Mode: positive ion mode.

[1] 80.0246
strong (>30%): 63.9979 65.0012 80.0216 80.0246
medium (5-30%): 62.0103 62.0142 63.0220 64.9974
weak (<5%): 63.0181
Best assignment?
Composition C2H7OS+; not identified further. The selected precursor is its M+1 isotope peak. Eluted at 13.2 min.

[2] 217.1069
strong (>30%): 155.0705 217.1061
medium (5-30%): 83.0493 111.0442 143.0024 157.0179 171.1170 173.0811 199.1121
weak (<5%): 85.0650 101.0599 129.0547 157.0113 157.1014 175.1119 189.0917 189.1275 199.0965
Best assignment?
Ion C10H17O5+, likely [M+H]+ of C10H16O5; structure open. Eluted at 12.8 min.
Annotated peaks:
- m/z 83.0493 C5H7O+ (loss of C5H10O4)
- m/z 85.0650 C5H9O+ (loss of C5H8O4)
- m/z 101.0599 C5H9O2+ (loss of C5H8O3)
- m/z 111.0442 C6H7O2+ (loss of C4H10O3)
- m/z 129.0547 C6H9O3+ (loss of C4H8O2)
- m/z 155.0705 C8H11O3+ (loss of C2H6O2)
- m/z 173.0811 C8H13O4+ (loss of C2H4O)
- m/z 199.0965 C10H15O4+ (loss of H2O)
- m/z 217.1061 precursor
Candidates, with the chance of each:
- Lactone G (AA-DEG), O=C1CCCCC(=O)OCCOCCO1 as [M+H]+: 0.21
- bis(2-hydroxyethyl) hexanedioate, O=C(CCCCC(=O)OCCO)OCCO as [M+H-H2O]+: 0.06
- none of these: 0.73

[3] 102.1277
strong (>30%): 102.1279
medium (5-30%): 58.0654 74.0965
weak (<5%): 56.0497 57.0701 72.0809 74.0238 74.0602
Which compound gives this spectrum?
[M+H]+ of C6H15N, probably Triethylamine, CCN(CC)CC. Likely class: Organonitrogen compounds. Eluted at 12.8 min.
Annotated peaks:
- m/z 57.0701 C4H9+ (loss of C2H7N)
- m/z 58.0654 C3H8N+ (loss of C3H8)
- m/z 72.0809 C4H10N+ (loss of C2H6)
- m/z 74.0965 C4H12N+ (loss of C2H4)
- m/z 102.1279 precursor
Candidates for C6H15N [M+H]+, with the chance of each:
- Triethylamine, CCN(CC)CC: 0.75
- none of these: 0.25

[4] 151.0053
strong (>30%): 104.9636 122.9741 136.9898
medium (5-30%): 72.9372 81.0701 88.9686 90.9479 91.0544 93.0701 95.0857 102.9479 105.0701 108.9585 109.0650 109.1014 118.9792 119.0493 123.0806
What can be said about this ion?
Likely inorganic or metal-containing ion. Eluted at 13.0 min.

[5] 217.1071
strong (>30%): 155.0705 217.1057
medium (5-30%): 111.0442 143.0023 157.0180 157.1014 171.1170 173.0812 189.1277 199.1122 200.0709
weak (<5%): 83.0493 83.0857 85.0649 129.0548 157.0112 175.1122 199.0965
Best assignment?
Formula candidates: C10H17O5+ 0.76. Top candidate: [M+H]+ of C10H16O5. If C10H17O5+: assigned ions: 199.0965 C10H15O4+, 173.0812 C8H13O4+, 155.0705 C8H11O3+, 129.0548 C6H9O3+, 111.0442 C6H7O2+, 85.0649 C5H9O+, 83.0857 C6H11+, 83.0493 C5H7O+. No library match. Eluted at 13.0 min.

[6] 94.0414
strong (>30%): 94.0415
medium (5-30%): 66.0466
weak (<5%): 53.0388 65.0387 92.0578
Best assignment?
Neutral losses: CO to 66.0466. Low-mass fragments fit 65.0387 C5H5+, 53.0388 C4H5+. No confident formula. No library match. Eluted at 12.9 min.

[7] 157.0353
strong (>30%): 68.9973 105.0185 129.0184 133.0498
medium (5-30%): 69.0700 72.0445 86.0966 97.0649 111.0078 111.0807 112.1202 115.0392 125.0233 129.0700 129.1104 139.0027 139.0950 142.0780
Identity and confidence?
Tentative composition C4H13O2S2+. Another ion of the same compound would help confirm this. Eluted at 13.1 min.

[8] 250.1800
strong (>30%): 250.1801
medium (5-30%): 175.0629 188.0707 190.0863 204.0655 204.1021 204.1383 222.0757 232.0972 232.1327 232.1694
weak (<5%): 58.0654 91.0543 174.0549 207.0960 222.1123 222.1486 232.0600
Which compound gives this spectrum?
Tentative composition C15H24NO2+. Eluted at 12.9 min.

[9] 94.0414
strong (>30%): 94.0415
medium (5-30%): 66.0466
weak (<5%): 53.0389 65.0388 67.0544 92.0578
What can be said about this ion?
Neutral losses: CO to 66.0466. Low-mass fragments fit 65.0388 C5H5+, 53.0389 C4H5+. No confident formula. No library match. Eluted at 13.0 min.

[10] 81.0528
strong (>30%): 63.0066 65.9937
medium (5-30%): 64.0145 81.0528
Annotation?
Tentative composition C5H6N+. The selected precursor is its M+1 isotope peak. Eluted at 13.0 min.

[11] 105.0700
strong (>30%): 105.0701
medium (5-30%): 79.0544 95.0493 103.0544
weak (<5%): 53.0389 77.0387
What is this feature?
Composition C8H9+; not identified further. Eluted at 13.2 min.

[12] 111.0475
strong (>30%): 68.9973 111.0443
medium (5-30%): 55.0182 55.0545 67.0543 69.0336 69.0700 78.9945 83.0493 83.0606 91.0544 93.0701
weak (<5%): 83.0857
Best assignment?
No confident formula. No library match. Eluted at 13.2 min.

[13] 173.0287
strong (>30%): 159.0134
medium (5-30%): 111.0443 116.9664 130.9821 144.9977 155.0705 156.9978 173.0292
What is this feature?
Low-mass fragments fit 111.0443 C6H7O2+. No confident formula. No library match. Eluted at 12.9 min.

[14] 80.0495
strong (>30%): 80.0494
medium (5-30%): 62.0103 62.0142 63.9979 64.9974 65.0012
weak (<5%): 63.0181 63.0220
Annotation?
Tentative composition C5H6N+. Eluted at 12.9 min.

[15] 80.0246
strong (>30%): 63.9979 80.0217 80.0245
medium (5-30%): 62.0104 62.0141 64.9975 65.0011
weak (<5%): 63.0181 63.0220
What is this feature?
Composition C2H7OS+; not identified further. The selected precursor is its M+1 isotope peak. Eluted at 13.0 min.

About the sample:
Acquired on: Q Exactive HF
Sample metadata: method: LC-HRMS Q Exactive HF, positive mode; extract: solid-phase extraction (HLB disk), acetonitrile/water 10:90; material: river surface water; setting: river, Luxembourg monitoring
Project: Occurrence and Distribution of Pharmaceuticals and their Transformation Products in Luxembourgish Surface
